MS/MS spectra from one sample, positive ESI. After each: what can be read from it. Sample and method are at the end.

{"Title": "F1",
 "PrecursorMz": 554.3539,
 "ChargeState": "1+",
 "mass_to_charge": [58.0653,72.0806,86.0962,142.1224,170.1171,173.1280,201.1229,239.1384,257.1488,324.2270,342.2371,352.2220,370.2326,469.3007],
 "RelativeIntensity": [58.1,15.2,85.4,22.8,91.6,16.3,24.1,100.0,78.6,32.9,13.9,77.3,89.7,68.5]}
By mass alone: 173.1280 C8H17N2O2+, 170.1171 C9H16NO2+, 142.1224 C8H16NO+, 86.0962 C5H12N+, 72.0806 C4H10N+, 58.0653 C3H8N+. Possible markers: 86.0962 (leucine or isoleucine immonium). Formula candidates: C27H48N5O7+, score 0.35. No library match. RT = 5.7 min

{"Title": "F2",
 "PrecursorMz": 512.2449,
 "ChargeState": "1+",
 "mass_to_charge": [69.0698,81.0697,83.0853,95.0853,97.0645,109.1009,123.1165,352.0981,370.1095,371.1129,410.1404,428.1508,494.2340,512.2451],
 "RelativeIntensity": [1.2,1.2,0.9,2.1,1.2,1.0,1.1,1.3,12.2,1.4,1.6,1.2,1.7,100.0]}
Precursor loses H2O to 494.2340. Formula candidates: C23H39NNaO10+, score 0.73. Top candidate: [M+Na]+ of C23H39NO10. Assuming C23H39NNaO10+: main product ions: 494.2340 C23H37NNaO9+, 428.1508 C17H27NNaO10+, 410.1404 C17H25NNaO9+, 370.1095 C14H21NNaO9+, 123.1165 C9H15+, 109.1009 C8H13+, 97.0645 C6H9O+, 95.0853 C7H11+, 83.0853 C6H11+, 81.0697 C6H9+, 69.0698 C5H9+. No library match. RT = 5.8 min

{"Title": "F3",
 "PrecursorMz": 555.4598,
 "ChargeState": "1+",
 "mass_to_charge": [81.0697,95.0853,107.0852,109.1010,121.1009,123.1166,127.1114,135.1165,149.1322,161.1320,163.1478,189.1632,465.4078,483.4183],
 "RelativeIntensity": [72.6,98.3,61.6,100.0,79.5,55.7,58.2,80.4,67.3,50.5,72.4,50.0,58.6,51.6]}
Formula candidates: C33H63O6+, score 0.85. Top candidate: [M+H]+ of C33H62O6. Assuming C33H63O6+: assigned ions: 483.4183 C33H55O2+, 465.4078 C33H53O+, 189.1632 C14H21+, 163.1478 C12H19+, 161.1320 C12H17+, 149.1322 C11H17+, 135.1165 C10H15+, 127.1114 C8H15O+, 123.1166 C9H15+, 109.1010 C8H13+, 107.0852 C8H11+, 95.0853 C7H11+, 81.0697 C6H9+. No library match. RT = 5.8 min

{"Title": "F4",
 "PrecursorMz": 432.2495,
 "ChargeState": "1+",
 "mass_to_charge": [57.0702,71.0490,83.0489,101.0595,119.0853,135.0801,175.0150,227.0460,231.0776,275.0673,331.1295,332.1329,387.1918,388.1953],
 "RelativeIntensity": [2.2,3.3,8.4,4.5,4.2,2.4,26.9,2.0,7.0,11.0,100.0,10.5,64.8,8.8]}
Precursor loses C2H7N to 387.1918. By mass alone: 83.0489 C5H7O+. Formula candidates: C21H39NO6P+, score 0.44. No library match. RT = 5.7 min

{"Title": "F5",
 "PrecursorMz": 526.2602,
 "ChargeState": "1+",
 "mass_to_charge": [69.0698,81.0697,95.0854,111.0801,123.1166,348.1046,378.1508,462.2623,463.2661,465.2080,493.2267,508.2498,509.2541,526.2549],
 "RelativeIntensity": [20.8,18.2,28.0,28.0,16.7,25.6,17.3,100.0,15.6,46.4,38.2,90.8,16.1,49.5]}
Precursor loses H2O to 508.2498. By mass alone: 123.1166 C9H15+, 111.0801 C7H11O+, 95.0854 C7H11+, 81.0697 C6H9+, 69.0698 C5H9+. Formula candidates: C30H40NO5S+, score 0.29. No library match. RT = 5.7 min

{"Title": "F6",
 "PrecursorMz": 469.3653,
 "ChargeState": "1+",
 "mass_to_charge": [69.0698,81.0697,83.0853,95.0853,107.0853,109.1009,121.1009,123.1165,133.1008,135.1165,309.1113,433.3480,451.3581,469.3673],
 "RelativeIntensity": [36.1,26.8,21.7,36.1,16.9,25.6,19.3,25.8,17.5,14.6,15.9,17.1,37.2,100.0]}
Ion formula probably C31H49O3+. RT = 5.8 min.
Assigned peaks: 469.3673 = precursor | 135.1165 = C10H15+ | 133.1008 = C10H13+ | 123.1165 = C9H15+ | 109.1009 = C8H13+ | 107.0853 = C8H11+ | 95.0853 = C7H11+ | 83.0853 = C6H11+ | 81.0697 = C6H9+ | 69.0698 = C5H9+

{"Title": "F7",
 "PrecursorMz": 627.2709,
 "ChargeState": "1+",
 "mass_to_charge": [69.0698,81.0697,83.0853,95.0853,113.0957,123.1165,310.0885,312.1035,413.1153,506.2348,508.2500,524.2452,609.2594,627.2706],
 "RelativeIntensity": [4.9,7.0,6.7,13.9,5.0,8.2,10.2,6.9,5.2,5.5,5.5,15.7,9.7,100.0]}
Precursor loses H2O to 609.2594. By mass alone: 123.1165 C9H15+, 113.0957 C7H13O+, 95.0853 C7H11+, 83.0853 C6H11+, 81.0697 C6H9+, 69.0698 C5H9+. No confident formula. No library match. RT = 5.8 min

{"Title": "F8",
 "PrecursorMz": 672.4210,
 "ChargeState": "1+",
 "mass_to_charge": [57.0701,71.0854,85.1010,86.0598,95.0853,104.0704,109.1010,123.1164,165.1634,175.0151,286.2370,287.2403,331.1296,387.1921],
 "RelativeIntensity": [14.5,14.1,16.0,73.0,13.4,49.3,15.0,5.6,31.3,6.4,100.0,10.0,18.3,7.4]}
By mass alone: 165.1634 C12H21+, 123.1164 C9H15+, 109.1010 C8H13+, 104.0704 C4H10NO2+, 95.0853 C7H11+, 86.0598 C4H8NO+, 85.1010 C6H13+, 71.0854 C5H11+, 57.0701 C4H9+. Formula candidates: C35H63NO9P+, score 0.50. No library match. RT = 5.7 min

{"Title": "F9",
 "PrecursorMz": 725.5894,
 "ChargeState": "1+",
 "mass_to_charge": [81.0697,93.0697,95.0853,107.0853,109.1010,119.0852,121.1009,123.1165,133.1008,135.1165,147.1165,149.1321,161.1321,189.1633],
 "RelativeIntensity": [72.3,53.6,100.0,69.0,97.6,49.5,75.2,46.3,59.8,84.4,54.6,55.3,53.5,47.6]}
Formula candidates: C43H81O8+, score 0.54. Top candidate: [M+H]+ of C43H80O8. Assuming C43H81O8+: fragment formulas: 189.1633 C14H21+, 161.1321 C12H17+, 149.1321 C11H17+, 147.1165 C11H15+, 135.1165 C10H15+, 133.1008 C10H13+, 123.1165 C9H15+, 119.0852 C9H11+, 109.1010 C8H13+, 107.0853 C8H11+, 95.0853 C7H11+, 93.0697 C7H9+, 81.0697 C6H9+. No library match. RT = 5.7 min

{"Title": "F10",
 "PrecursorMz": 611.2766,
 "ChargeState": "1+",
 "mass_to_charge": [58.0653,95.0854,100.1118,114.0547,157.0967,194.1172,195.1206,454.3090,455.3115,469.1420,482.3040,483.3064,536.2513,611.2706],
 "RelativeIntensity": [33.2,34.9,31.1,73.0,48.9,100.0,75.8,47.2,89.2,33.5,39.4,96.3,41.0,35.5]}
By mass alone: 157.0967 C7H13N2O2+, 114.0547 C5H8NO2+, 100.1118 C6H14N+, 95.0854 C7H11+, 58.0653 C3H8N+. No confident formula. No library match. RT = 5.8 min

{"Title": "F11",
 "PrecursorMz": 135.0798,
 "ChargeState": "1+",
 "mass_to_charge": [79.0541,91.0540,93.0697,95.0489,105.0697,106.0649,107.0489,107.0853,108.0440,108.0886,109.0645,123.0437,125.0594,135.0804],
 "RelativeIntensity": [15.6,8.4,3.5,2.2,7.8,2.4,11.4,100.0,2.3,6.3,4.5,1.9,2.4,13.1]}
C9H11O+; most likely C9H10O as [M+H]+. No structure assigned. RT = 5.8 min.
Candidates for C9H10O [M+H]+, with the chance of each: 3,4-Dimethylbenzaldehyde, Cc1ccc(C=O)cc1C, p=0.15 | 2,4-Dimethylbenzaldehyde, Cc1ccc(C=O)c(C)c1, p=0.07 | 3,5-Dimethylbenzaldehyde, Cc1cc(C)cc(C=O)c1, p=0.04 | none of these, p=0.74
Assigned peaks: 135.0804 = precursor | 109.0645 = C7H9O+ | 107.0853 = C8H11+ | 107.0489 = C7H7O+ | 105.0697 = C8H9+ | 91.0540 = C7H7+ | 79.0541 = C6H7+

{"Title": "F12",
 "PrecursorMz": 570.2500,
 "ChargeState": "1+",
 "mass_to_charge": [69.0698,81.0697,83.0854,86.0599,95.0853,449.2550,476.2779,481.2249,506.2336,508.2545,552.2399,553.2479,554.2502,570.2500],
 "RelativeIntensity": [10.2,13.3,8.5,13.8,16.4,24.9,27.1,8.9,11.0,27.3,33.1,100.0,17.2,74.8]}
Precursor loses H2O to 552.2399, CH2O2 + H2O to 506.2336. By mass alone: 95.0853 C7H11+, 86.0599 C4H8NO+, 83.0854 C6H11+, 81.0697 C6H9+, 69.0698 C5H9+. No confident formula. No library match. RT = 5.7 min

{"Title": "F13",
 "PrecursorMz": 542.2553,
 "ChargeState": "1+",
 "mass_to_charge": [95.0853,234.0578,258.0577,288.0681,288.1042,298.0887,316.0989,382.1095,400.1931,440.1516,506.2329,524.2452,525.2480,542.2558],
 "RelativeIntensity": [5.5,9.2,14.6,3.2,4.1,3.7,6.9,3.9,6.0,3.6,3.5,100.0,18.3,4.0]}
Precursor loses H2O to 524.2452. By mass alone: 95.0853 C7H11+. Formula candidates: C30H40NO6S+, score 0.45. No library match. RT = 5.8 min

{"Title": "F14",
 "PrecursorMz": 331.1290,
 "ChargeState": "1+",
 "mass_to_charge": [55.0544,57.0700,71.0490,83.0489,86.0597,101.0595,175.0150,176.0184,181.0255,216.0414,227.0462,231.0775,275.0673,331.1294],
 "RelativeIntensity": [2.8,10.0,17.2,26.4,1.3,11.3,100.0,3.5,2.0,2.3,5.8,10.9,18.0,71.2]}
Precursor loses C4H8 to 275.0673. By mass alone: 101.0595 C5H9O2+, 83.0489 C5H7O+, 71.0490 C4H7O+, 57.0700 C4H9+. Formula candidates: C15H24O6P+, score 0.26. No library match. RT = 5.7 min

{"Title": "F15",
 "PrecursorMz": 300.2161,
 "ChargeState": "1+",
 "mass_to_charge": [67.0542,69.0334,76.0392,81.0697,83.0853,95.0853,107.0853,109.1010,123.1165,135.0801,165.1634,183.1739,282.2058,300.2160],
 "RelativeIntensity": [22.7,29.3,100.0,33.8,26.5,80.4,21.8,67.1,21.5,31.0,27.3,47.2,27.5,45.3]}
A weak lead: FA 14:1;O amide of glycine, C16H29NO4, [M+H]+. RT = 5.8 min.
Assigned peaks: 300.2160 = precursor | 282.2058 = C16H28NO3+ | 183.1739 = C12H23O+ | 165.1634 = C12H21+ | 135.0801 = C9H11O+ | 123.1165 = C9H15+ | 109.1010 = C8H13+ | 107.0853 = C8H11+ | 95.0853 = C7H11+ | 83.0853 = C6H11+ | 81.0697 = C6H9+ | 76.0392 = C2H6NO2+ | 69.0334 = C4H5O+ | 67.0542 = C5H7+

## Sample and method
Sample origin: Alternaria
Mass spectrometer: Q Exactive
Run details: method: C18 reverse phase, positive ESI, Q Exactive; extract: ethyl acetate; time: 3 weeks; material: fungal culture extract
Dataset: Chemical and Genetic Fungal Diversity
Tags: LCMS, ALTERNARIA
